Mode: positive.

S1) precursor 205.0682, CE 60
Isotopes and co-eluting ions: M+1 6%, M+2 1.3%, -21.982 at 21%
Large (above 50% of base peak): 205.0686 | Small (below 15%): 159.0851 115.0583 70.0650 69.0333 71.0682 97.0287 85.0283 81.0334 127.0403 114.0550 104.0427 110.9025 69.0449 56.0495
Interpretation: Small ions: 114.0550 C5H8NO2+, 81.0334 C5H5O+, 70.0650 C4H8N+, 69.0449 C3H5N2+, 69.0333 C4H5O+, 56.0495 C3H6N+. Often a marker: 70.0650 (proline immonium); isomers are possible. It comes off at 0.5 min.

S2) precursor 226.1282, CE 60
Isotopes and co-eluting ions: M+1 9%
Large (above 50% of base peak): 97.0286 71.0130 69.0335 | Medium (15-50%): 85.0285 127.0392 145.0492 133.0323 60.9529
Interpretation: The ion is C8H20NO6+. This scan alone may not settle the call. Estimated probability 0.98. It comes off at 0.6 min.
Peak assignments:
  69.0335 = C4H5O+
  71.0130 = C3H3O2+
  85.0285 = C4H5O2+
  97.0286 = C5H5O2+
  127.0392 = C6H7O3+ (C2H13NO3 lost)
  145.0492 = C6H9O4+ (C2H11NO2 lost)

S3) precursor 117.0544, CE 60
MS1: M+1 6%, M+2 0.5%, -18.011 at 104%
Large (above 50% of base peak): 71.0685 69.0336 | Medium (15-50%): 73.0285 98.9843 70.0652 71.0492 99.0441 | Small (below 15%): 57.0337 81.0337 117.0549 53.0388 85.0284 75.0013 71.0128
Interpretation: Mass differences fit H2O to 99.0441, CH2O2 to 71.0492, C2H4O2 to 57.0337. Small ions: 99.0441 C5H7O2+, 73.0285 C3H5O2+, 71.0492 C4H7O+, 69.0336 C4H5O+, 57.0337 C3H5O+, 53.0388 C4H5+. It comes off at 0.5 min.

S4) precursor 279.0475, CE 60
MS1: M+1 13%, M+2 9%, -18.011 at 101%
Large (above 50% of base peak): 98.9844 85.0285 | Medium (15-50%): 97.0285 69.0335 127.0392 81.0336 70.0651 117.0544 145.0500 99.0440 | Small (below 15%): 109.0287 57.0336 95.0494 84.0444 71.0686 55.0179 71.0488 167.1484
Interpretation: Mass differences fit C6H12O6 to 98.9844. Small ions: 145.0500 C6H9O4+, 127.0392 C6H7O3+, 117.0544 C5H9O3+, 109.0287 C6H5O2+, 99.0440 C5H7O2+, 97.0285 C5H5O2+, 95.0494 C6H7O+, 85.0285 C4H5O2+, 84.0444 C4H6NO+, 81.0336 C5H5O+, 71.0488 C4H7O+, 70.0651 C4H8N+, 69.0335 C4H5O+, 57.0336 C3H5O+, 55.0179 C3H3O+. Often a marker: 70.0651 (proline immonium); isomers are possible. It comes off at 0.5 min.

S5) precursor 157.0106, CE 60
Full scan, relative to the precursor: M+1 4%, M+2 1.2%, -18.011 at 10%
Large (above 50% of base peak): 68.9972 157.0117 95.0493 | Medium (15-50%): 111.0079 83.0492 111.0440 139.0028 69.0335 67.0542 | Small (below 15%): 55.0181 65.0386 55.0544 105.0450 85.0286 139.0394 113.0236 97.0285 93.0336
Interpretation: The ion is C4H6NaO5+. Another ion of the same compound would help confirm this. It comes off at 0.5 min.

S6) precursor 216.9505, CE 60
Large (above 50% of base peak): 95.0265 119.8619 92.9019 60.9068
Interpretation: Reads as inorganic or metal-containing ion. Estimated probability 0.65. The spectrum may be mixed. It comes off at 0.4 min.

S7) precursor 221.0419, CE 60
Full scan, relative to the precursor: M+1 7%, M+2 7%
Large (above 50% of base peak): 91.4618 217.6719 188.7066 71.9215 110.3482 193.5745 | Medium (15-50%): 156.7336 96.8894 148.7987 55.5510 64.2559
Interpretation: The ion is C6H14KO6+. Another ion of the same compound would help confirm this. Some main peaks are unassigned, so the spectrum may be mixed. It comes off at 0.5 min.

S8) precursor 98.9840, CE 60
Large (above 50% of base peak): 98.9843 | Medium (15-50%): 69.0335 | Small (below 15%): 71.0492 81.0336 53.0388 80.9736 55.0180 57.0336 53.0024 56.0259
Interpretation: Not annotated. The spectrum may be mixed. It comes off at 0.5 min.

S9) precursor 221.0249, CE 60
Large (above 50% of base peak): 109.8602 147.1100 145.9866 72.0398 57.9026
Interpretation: Reads as inorganic or metal-containing ion. Estimated probability 0.65. The spectrum may be mixed. It comes off at 0.5 min.

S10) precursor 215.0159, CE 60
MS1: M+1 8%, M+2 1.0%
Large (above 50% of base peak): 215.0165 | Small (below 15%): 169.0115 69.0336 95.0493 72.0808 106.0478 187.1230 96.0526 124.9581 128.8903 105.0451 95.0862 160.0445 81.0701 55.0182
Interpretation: The ion is C6H8NaO7+. Another ion of the same compound would help confirm this. It comes off at 0.5 min.

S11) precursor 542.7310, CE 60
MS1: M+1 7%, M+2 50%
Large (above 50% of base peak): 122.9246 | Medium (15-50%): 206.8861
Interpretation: Reads as inorganic or metal-containing ion. This scan alone may not settle the call. Estimated probability 0.78. It comes off at 0.5 min.

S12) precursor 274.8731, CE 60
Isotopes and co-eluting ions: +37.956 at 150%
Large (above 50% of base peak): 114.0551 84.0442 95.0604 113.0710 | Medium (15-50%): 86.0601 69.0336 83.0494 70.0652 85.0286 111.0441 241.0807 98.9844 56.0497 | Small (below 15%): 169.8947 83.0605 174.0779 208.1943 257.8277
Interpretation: Small ions: 70.0652 C4H8N+, 69.0336 C4H5O+, 56.0497 C3H6N+. Often a marker: 70.0652 (proline immonium); isomers are possible. It comes off at 0.5 min.

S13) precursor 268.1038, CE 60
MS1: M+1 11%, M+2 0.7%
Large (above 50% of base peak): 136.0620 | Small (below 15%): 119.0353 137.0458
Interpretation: Likely Adenosine, Nc1ncnc2c1ncn2C1OC(CO)C(O)C1O (C10H13N5O4, [M+H]+). Estimated probability 0.84. It comes off at 0.5 min.
Peak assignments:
  119.0353 = C5H3N4+
  136.0620 = C5H6N5+ protonated adenine
Candidates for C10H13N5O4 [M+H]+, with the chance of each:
  Adenosine, Nc1ncnc2c1ncn2C1OC(CO)C(O)C1O: 0.84
  not listed: 0.16

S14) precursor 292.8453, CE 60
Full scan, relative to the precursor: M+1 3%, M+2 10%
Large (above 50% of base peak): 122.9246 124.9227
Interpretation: Reads as inorganic or metal-containing ion. This scan alone may not settle the call. Estimated probability 0.78. It comes off at 0.4 min.

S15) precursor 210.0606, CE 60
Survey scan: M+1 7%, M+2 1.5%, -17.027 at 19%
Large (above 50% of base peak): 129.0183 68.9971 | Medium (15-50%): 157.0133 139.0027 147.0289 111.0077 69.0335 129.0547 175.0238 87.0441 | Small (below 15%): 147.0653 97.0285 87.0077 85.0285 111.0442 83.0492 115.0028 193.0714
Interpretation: [M+NH4]+ of C6H8O7; best candidate, uncertain: Citric acid, O=C(O)CC(O)(CC(=O)O)C(=O)O. Estimated probability 0.55. It comes off at 0.6 min.
Peak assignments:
  68.9971 = C3HO2+
  69.0335 = C4H5O+
  83.0492 = C5H7O+
  85.0285 = C4H5O2+
  87.0077 = C3H3O3+
  87.0441 = C4H7O2+
  97.0285 = C5H5O2+
  111.0077 = C5H3O3+ (CH9NO4 lost)
  129.0183 = C5H5O4+ (CH7NO3 lost)
  147.0289 = C5H7O5+ (CH5NO2 lost)
  157.0133 = C6H5O5+ (2 H2O + NH3 lost)
  175.0238 = C6H7O6+ (H2O + NH3 lost)
Candidates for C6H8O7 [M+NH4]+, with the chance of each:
  Citric acid, O=C(O)CC(O)(CC(=O)O)C(=O)O: 0.55
  2-(dioxiran-3-ylmethyl)-2-hydroxybutanedioic acid, O=C(O)CC(O)(CC1OO1)C(=O)O: 0.08
  2-[(3R)-3,5,5-trihydroxy-2-oxooxolan-3-yl]acetic acid, O=C(O)CC1(O)CC(O)(O)OC1=O: 0.07
  not listed: 0.30

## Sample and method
Organism: Cormus domestica
MS platform: Thermo Q Exactive Orbitrap
Time: T3 (ripening stage 3)
Extract: ethanol:water 4:1
Method: positive mode, data-dependent top5 MS2
Material: fruit
Sample: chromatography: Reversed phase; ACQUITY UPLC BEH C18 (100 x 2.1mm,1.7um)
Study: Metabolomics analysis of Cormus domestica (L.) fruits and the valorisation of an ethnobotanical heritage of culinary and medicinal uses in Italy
